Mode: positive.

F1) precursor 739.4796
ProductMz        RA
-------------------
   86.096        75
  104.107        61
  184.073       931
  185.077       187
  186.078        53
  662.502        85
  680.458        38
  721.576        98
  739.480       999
By mass alone: 104.107 C5H14NO+, 86.096 C5H12N+. Observed at 14.1 min.

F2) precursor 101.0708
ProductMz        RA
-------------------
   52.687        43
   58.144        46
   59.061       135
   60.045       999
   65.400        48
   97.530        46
The ion is C4H9N2O+. Confidence 1.00. Observed at 15.1 min.
Peak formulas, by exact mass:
- m/z 60.045 C2H6NO+ (loss of C2H3N)
- m/z 59.061 C2H7N2+ (loss of C2H2O)

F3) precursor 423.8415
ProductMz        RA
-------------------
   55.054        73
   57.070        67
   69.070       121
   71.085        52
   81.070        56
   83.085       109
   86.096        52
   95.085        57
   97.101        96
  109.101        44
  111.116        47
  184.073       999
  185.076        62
By mass alone: 97.101 C7H13+, 95.085 C7H11+, 86.096 C5H12N+, 83.085 C6H11+, 81.070 C6H9+, 71.085 C5H11+, 69.070 C5H9+, 57.070 C4H9+, 55.054 C4H7+. Observed at 14.1 min.

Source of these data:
Species: Homo sapiens
Sample: material: serum; method: LC-MS/MS positive, data-dependent MS2 setting IE2
Title: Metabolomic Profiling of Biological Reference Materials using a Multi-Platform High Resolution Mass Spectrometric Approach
